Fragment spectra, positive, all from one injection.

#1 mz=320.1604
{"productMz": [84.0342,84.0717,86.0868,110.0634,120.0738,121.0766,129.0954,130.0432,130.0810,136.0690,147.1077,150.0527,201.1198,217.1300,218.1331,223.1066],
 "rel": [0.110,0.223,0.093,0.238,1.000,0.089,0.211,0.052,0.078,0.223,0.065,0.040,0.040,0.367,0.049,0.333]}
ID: Tentative composition C16H22N3O4+. Another ion of the same compound would help confirm this. Some main peaks are unassigned, so the spectrum may be mixed. It comes off at 175 s.

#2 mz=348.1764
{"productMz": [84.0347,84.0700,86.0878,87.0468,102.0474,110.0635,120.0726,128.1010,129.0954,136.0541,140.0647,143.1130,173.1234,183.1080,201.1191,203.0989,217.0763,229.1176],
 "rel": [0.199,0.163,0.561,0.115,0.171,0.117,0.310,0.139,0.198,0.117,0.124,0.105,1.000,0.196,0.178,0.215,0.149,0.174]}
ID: Composition C14H26N3O7+; not identified further. This scan alone may not settle the call. Some main peaks are unassigned, so the spectrum may be mixed. It comes off at 88 s.

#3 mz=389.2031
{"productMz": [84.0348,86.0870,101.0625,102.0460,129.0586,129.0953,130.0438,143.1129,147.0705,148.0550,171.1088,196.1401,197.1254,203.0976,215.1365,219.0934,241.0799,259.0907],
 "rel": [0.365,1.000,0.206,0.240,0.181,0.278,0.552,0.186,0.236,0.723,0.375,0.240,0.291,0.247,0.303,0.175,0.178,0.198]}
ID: Tentative composition C16H29N4O7+. Another ion of the same compound would help confirm this. Some main peaks are unassigned, so the spectrum may be mixed. It comes off at 93 s.

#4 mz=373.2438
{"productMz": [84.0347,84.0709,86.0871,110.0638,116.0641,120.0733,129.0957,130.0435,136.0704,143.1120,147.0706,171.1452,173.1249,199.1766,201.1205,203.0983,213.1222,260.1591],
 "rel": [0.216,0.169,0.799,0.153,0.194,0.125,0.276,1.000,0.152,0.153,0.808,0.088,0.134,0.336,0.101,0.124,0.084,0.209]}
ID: Tentative composition C17H33N4O5+. This scan alone may not settle the call. Some main peaks are unassigned, so the spectrum may be mixed. It comes off at 192 s.

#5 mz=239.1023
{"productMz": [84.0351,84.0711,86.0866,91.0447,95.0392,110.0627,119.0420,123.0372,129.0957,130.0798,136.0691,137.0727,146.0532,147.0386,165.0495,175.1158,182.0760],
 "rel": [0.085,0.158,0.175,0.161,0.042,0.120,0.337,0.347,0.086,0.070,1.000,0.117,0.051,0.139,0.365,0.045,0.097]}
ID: Tentative composition C11H15N2O4+. This scan alone may not settle the call. Some main peaks are unassigned, so the spectrum may be mixed. It comes off at 64 s.

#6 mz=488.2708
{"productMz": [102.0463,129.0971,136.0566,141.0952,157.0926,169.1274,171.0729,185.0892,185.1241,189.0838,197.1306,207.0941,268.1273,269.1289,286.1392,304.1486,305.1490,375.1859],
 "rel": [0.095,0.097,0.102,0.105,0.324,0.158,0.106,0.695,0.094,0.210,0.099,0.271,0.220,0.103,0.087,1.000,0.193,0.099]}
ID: Ion C21H38N5O8+, likely [M+H]+ of C21H37N5O8; structure open. It comes off at 164 s.
Fragment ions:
  m/z 375.1859 C15H27N4O7+
  m/z 304.1486 C12H22N3O6+
  m/z 268.1273 C12H18N3O4+
  m/z 197.1306 C15H17+
  m/z 185.0892 C6H11N5O2+•
Ranked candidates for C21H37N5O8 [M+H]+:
  CC(C)CC(N)C(=O)NC(C)C(=O)N1CCCC1C(=O)NC(CO)C(=O)NC(C(=O)O)C(C)O: 12%
  CCC(C)C(NC(=O)C(C)N)C(=O)N1CCCC1C(=O)NC(CO)C(=O)NC(C(=O)O)C(C)O (in silico): 5%
  CC(C)CC(NC(=O)C(C)N)C(=O)N1CCCC1C(=O)NC(CO)C(=O)NC(C(=O)O)C(C)O (in silico): 4%
  none of these: 79%

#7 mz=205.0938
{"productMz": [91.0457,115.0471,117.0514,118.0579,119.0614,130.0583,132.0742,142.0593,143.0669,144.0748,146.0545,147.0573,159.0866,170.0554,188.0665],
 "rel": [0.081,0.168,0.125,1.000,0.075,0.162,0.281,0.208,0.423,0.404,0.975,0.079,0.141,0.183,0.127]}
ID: Precursor loses NH3 to 188.0665, H2O + NH3 to 170.0554, CH2O2 to 159.0866. Formula: undetermined. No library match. It comes off at 152 s.

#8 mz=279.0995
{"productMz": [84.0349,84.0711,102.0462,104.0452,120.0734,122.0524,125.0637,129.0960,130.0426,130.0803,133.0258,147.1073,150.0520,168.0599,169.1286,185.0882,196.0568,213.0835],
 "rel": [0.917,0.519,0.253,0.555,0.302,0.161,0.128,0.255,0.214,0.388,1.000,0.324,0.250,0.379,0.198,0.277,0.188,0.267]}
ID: Tentative composition C14H11N6O+. Possibly formed in the source. Some main peaks are unassigned, so the spectrum may be mixed. It comes off at 76 s.

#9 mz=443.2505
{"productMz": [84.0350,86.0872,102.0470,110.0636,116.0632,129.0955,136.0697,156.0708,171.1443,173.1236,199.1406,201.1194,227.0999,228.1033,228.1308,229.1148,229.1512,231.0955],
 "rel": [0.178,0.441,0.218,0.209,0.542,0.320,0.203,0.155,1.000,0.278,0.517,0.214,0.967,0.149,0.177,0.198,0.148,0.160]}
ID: Composition C20H35N4O7+; not identified further. This scan alone may not settle the call. Some main peaks are unassigned, so the spectrum may be mixed. It comes off at 198 s.

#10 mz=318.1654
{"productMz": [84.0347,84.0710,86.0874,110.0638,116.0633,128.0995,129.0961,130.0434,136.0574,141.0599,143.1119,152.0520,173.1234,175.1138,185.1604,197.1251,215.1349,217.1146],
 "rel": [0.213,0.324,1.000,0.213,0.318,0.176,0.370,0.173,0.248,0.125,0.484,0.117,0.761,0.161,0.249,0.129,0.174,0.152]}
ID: Tentative composition C13H24N3O6+. This scan alone may not settle the call. Some main peaks are unassigned, so the spectrum may be mixed. It comes off at 93 s.

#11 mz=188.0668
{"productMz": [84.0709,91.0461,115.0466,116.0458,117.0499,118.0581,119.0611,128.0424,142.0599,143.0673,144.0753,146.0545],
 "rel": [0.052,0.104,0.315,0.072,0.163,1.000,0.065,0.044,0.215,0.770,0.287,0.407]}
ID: Precursor loses C2H2O to 146.0545, CO2 to 144.0753, CH2O2 to 142.0599. Low-mass fragments fit 142.0599 C5H8N3O2+. Formula: undetermined. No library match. It comes off at 150 s.

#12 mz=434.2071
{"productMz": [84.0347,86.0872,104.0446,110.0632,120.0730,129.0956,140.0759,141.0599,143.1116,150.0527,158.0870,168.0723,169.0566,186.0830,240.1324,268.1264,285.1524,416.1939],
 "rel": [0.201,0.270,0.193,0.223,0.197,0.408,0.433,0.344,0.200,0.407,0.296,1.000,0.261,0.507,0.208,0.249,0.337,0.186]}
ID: Ion C17H32N5O6S+, likely [M+H]+ of C17H31N5O6S; structure open. This scan alone may not settle the call. It comes off at 190 s.
Fragment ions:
  m/z 416.1939 C17H30N5O5S+ loss of H2O
  m/z 240.1324 C11H18N3O3+
  m/z 150.0527 C6H6N4O+•
Ranked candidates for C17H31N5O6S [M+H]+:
  CSCCC(NC(=O)C(NC(=O)CNC(=O)C(N)CCC(N)=O)C(C)C)C(=O)O (in silico): 18%
  none of these: 82%

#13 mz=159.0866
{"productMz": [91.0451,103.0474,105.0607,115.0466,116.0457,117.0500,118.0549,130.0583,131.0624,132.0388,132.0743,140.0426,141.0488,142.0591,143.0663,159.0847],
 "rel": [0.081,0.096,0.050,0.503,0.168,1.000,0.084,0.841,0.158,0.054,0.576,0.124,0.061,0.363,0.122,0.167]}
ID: Precursor loses NH3 to 142.0591, HCN to 132.0743. Formula: undetermined. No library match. It comes off at 155 s.

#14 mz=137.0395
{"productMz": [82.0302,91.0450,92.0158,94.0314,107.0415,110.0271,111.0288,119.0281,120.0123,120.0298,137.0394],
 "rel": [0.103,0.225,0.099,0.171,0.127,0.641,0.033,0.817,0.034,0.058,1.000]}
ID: Precursor loses H2O to 119.0281, HCN to 110.0271. Formula: undetermined. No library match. It comes off at 40 s.

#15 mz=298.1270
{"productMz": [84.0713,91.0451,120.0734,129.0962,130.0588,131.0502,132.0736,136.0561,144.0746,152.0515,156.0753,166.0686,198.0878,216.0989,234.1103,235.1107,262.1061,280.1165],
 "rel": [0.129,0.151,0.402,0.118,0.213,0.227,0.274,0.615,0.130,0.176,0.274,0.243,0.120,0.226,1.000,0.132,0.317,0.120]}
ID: Precursor loses CH2O2 + H2O to 234.1103. Formula: undetermined. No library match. It comes off at 94 s.

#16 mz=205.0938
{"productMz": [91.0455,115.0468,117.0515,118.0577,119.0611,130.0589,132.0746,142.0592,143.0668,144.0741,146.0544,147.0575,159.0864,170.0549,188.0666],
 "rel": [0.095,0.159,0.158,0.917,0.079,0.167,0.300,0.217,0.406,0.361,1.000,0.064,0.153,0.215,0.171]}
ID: Precursor loses NH3 to 188.0666, H2O + NH3 to 170.0549, CH2O2 to 159.0864. Formula: undetermined. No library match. It comes off at 151 s.

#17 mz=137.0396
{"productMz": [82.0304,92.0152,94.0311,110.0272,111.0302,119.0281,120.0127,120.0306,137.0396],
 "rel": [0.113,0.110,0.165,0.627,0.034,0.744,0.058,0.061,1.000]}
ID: Precursor loses H2O to 119.0281, HCN to 110.0272. Formula: undetermined. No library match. It comes off at 51 s.

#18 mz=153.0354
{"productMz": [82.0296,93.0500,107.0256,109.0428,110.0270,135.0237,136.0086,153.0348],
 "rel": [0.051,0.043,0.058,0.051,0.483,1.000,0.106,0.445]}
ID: Precursor loses NH3 to 136.0086, H2O to 135.0237. Formula: undetermined. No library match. It comes off at 56 s.

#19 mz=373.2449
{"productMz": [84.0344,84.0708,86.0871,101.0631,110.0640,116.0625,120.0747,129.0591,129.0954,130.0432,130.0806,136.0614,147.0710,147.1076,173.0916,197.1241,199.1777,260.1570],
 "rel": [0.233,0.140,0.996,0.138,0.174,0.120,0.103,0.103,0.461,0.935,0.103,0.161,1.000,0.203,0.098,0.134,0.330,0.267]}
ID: Low-mass fragments fit 173.0916 C7H13N2O3+, 136.0614 C5H6N5+. Formula: undetermined. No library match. It comes off at 170 s.

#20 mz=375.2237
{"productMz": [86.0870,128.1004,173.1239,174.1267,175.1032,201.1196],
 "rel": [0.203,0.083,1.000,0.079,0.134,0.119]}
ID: Composition C16H31N4O6+; not identified further. Another ion of the same compound would help confirm this. It comes off at 196 s.

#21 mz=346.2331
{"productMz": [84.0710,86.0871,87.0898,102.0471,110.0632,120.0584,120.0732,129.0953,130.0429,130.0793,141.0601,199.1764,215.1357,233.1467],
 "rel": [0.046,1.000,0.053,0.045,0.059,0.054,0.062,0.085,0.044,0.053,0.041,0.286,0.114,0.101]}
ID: Tentative composition C16H32N3O5+. This scan alone may not settle the call. Some main peaks are unassigned, so the spectrum may be mixed. It comes off at 201 s.

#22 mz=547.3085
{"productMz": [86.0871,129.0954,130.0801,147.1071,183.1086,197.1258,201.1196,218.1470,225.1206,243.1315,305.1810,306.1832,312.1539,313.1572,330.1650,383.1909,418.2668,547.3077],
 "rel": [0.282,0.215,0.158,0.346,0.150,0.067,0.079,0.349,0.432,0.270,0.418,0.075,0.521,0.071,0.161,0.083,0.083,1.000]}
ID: Tentative composition C23H43N6O9+. It comes off at 185 s.
Fragment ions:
  m/z 547.3077 C23H43N6O9+ (precursor)
  m/z 418.2668 C21H34N6O3+•
  m/z 383.1909 C17H27N4O6+
  m/z 312.1539 C14H22N3O5+
  m/z 305.1810 C12H25N4O5+
  m/z 243.1315 C9H17N5O3+•
  m/z 225.1206 C9H15N5O2+•
  m/z 197.1258 C8H15N5O+•
  m/z 183.1086 C4H15N4O4+

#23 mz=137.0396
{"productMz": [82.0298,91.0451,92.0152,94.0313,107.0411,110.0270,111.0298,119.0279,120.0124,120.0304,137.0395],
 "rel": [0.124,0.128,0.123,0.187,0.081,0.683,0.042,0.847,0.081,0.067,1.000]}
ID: Precursor loses H2O to 119.0279, HCN to 110.0270. Formula: undetermined. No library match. It comes off at 41 s.

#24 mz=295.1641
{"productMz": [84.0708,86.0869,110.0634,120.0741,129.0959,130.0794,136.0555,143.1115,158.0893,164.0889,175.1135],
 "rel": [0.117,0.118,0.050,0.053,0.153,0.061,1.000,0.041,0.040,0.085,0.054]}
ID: Tentative composition C15H23N2O4+. This scan alone may not settle the call. Some main peaks are unassigned, so the spectrum may be mixed. It comes off at 186 s.

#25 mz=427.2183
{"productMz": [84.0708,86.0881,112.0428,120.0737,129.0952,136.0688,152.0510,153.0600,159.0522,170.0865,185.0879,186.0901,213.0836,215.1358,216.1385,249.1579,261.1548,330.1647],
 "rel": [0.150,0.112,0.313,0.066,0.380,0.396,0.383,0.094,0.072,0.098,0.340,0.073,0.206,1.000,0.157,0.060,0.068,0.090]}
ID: Tentative composition C19H31N4O7+. This scan alone may not settle the call. Some main peaks are unassigned, so the spectrum may be mixed. It comes off at 182 s.

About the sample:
Organism or sample type: Kyphosus vaigiensis
MS platform: maXis
Preparation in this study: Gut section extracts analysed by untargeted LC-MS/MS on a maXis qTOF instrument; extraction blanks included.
Treatment: Gracilaria diet
Setting: farmed
Material: stomach
Project: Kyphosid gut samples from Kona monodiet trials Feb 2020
